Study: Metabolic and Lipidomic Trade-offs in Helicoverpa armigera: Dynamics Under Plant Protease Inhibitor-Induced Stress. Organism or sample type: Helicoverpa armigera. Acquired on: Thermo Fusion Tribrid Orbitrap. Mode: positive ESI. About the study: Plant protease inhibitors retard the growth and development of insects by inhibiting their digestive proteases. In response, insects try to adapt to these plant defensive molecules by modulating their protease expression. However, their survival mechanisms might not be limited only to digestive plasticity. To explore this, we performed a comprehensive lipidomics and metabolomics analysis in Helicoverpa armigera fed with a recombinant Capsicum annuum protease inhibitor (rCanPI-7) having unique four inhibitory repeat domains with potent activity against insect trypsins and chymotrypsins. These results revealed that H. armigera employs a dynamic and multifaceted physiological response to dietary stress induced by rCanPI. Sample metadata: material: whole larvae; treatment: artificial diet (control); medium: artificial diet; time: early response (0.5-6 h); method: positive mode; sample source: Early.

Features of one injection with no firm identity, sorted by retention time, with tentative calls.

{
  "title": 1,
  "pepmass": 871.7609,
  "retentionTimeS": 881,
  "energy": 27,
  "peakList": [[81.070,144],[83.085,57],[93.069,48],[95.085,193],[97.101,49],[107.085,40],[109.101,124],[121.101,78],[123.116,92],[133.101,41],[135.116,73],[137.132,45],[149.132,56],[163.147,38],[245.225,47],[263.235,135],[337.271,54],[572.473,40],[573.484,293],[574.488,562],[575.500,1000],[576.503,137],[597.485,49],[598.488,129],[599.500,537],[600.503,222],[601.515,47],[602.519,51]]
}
Ion formula probably C55H100NO6+.

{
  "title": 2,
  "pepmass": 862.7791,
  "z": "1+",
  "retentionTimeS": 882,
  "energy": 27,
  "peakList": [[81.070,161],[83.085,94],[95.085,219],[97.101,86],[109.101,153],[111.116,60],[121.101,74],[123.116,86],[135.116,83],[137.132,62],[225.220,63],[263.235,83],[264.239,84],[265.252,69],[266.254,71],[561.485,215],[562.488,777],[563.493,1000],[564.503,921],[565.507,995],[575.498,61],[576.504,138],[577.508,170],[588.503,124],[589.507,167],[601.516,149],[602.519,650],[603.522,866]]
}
Composition C54H102NO6+; not identified further. Likely class: Glycerolipids. The selected precursor is its M+2 isotope peak.

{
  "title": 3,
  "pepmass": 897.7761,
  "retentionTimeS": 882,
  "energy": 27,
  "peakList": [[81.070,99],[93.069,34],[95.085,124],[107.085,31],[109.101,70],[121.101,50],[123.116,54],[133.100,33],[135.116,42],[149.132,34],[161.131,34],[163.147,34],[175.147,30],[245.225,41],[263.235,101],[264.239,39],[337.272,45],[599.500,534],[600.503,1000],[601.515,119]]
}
Ion formula probably C57H102NO6+.

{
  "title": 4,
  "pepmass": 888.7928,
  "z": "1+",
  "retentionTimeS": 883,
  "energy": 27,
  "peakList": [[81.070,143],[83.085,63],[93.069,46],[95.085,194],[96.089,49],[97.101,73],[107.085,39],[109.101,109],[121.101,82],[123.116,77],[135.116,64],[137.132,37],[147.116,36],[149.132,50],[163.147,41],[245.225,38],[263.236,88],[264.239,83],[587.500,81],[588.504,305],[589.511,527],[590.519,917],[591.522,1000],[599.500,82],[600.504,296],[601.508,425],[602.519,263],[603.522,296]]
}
Composition C56H104NO6+; not identified further. Likely class: Glycerolipids. The selected precursor is its M+2 isotope peak.

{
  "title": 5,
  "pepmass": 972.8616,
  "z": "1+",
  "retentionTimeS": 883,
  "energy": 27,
  "peakList": [[81.070,145,"C6H9+"],[95.085,156,"C7H11+"],[107.085,58,"C8H11+"],[109.101,114,"C8H13+"],[123.116,75,"C9H15+"],[133.100,59,"C10H13+"],[135.116,75,"C10H15+"],[147.116,60,"C11H15+"],[149.131,81,"C11H17+"],[163.147,80,"C12H19+"],[175.147,56,"C13H19+"],[243.209,93,"C18H27+"],[261.220,139,"C18H29O+"],[263.235,75,"C18H31O+"],[277.214,61,"C18H29O2+"],[279.230,165,"C18H31O2+"],[337.271,54,"C21H37O3+"],[397.365,65,"C25H49O3+"],[597.484,59],[599.499,127,"C39H67O4+"],[601.516,63,"C39H69O4+"],[615.494,558,"C39H67O5+"],[624.502,72],[659.593,620,"C43H79O4+"],[661.609,66,"C43H81O4+"],[673.570,57,"C43H77O5+"],[675.588,375,"C43H79O5+"],[904.739,1000]]
}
Composition C61H114NO7+; not identified further. Likely class: Glycerolipids.

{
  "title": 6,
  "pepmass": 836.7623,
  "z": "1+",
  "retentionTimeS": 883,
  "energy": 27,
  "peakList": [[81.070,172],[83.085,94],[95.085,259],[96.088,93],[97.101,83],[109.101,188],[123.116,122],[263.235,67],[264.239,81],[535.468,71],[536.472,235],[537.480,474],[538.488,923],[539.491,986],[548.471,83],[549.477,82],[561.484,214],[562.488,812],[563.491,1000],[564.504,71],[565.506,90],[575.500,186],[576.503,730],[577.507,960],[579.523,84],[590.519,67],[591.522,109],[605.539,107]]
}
Ion formula probably C52H100NO6+. The selected precursor is its M+2 isotope peak.

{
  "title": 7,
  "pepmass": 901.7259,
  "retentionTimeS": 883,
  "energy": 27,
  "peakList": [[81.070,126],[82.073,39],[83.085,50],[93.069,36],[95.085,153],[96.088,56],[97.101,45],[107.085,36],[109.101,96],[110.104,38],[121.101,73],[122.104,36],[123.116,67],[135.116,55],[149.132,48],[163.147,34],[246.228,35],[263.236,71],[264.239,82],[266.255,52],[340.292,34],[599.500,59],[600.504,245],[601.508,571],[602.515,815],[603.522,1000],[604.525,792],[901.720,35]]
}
Ion C57H98NaO6+, likely [M+Na]+ of C57H98O6; structure open. Some main peaks are unassigned, so the spectrum may be mixed. The spectrum may be mixed.

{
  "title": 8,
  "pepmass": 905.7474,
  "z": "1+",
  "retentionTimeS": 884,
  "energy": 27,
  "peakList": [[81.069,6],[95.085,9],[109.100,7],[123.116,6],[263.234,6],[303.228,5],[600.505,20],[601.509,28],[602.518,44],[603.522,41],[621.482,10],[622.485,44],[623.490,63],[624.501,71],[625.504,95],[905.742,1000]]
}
Ion formula probably C57H100NaO6+. The selected precursor is its M+2 isotope peak.

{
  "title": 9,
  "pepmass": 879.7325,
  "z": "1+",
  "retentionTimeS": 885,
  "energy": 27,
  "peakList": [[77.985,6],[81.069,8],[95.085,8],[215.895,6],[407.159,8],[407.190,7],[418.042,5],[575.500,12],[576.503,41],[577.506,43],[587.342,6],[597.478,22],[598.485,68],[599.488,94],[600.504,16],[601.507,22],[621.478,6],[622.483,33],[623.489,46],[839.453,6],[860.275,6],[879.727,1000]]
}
Small ions: 95.085 C7H11+, 81.069 C6H9+.

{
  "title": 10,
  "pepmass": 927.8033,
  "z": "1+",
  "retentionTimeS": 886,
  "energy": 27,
  "peakList": [[77.904,273],[77.906,244],[81.069,277,"C6H9+"],[95.085,653,"C7H11+"],[95.856,307],[103.017,257],[123.116,351,"C9H15+"],[149.132,285,"C11H17+"],[184.027,300],[229.277,342],[313.272,389,"C19H37O3+"],[345.695,282],[380.143,354],[390.413,287],[406.861,308],[406.896,391],[406.928,380],[406.955,351],[579.529,396,"C37H71O4+"],[580.535,455],[600.503,375],[601.508,446,"C34H69N2O6+"],[602.512,380,"C38H68NO4+"],[627.523,380,"C36H71N2O6+"],[628.533,805],[629.539,853,"C36H73N2O6+"],[630.544,1000,"C40H72NO4+"],[773.578,282]]
}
Ion formula probably C58H107N2O6+. This ion alone may not settle the call.

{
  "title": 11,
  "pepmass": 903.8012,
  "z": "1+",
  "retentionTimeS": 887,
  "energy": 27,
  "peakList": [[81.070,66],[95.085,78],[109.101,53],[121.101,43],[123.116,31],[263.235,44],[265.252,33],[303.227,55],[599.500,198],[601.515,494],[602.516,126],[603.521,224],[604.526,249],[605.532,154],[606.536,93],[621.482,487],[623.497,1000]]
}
Composition C57H107O7+; not identified further. This ion alone may not settle the call. The spectrum may be mixed.

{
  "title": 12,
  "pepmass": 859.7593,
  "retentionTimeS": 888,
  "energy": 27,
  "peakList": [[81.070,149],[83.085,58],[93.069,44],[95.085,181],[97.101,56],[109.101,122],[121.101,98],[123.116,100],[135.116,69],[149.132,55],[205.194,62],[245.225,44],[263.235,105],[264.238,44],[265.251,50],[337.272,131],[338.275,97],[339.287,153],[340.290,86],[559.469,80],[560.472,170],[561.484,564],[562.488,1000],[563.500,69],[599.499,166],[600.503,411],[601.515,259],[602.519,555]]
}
Ion formula probably C54H100NO6+.

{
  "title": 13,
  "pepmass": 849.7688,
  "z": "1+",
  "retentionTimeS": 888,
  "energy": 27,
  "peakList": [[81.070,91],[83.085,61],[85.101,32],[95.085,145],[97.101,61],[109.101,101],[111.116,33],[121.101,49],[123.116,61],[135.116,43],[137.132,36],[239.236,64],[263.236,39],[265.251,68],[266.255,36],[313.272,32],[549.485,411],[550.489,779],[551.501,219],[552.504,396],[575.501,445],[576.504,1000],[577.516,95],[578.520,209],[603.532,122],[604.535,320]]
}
Ion formula probably C53H102NO6+.

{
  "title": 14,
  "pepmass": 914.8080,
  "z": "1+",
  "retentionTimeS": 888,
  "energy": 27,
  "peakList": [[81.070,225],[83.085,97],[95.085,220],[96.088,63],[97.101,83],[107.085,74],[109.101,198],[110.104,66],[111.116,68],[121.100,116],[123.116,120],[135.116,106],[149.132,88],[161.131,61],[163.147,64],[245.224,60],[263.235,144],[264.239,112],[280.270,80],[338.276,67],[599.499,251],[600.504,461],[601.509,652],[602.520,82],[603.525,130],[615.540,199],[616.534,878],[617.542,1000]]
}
Ion formula probably C58H106NO6+.

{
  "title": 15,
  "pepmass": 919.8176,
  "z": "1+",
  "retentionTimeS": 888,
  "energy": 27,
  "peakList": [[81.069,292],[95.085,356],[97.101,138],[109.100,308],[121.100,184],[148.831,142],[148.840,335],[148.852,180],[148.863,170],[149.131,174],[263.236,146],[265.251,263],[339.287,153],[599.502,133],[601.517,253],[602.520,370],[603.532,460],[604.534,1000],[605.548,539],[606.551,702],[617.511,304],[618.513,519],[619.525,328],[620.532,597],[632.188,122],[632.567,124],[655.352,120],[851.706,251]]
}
Ion formula probably C57H108NO7+.

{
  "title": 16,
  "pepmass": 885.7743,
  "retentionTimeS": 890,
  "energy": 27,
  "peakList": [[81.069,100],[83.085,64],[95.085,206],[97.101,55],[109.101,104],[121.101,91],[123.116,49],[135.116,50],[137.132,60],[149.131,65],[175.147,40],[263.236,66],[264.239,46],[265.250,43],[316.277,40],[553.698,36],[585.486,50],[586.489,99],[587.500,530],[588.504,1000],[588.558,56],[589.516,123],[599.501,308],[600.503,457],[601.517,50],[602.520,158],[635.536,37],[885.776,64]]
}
Ion formula probably C56H102NO6+.

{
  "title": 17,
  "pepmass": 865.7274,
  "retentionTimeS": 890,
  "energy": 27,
  "peakList": [[95.085,47,"C7H11+"],[129.017,43,"C5H5O4+"],[196.135,45],[261.795,53],[390.331,46],[407.231,63],[407.285,48],[534.023,44],[577.516,79],[578.519,201],[583.469,88],[585.482,58],[623.496,58,"C39H68NaO4+"],[625.517,58],[848.065,50],[865.720,1000,"precursor"]]
}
Ion formula probably C54H98NaO6+. A better scan would help confirm this.

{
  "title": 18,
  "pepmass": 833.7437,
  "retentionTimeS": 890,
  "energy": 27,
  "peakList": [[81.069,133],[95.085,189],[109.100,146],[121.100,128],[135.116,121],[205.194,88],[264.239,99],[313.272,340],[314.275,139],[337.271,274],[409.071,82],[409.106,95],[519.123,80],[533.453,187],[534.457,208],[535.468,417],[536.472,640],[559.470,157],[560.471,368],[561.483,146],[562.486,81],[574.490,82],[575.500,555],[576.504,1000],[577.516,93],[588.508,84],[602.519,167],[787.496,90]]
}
Ion formula probably C52H98NO6+.

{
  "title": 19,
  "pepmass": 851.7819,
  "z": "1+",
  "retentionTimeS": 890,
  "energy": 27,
  "peakList": [[81.070,102,"C6H9+"],[83.085,60,"C6H11+"],[95.085,141,"C7H11+"],[96.088,56],[97.101,48,"C7H13+"],[109.101,102,"C8H13+"],[110.104,43],[121.101,37],[123.116,56,"C9H15+"],[239.235,65,"C16H31O+"],[240.239,69],[264.239,49],[314.275,40],[549.481,47],[550.487,130],[551.492,257],[552.501,411],[553.507,548],[554.510,369,"C34H68NO4+"],[575.500,100,"C32H67N2O6+"],[576.503,466],[577.506,1000],[578.510,865,"C36H68NO4+"],[579.522,73],[580.526,54,"C36H70NO4+"],[604.534,46],[605.537,93],[606.540,92,"C38H72NO4+"]]
}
Ion formula probably C52H103N2O6+. This ion alone may not settle the call.
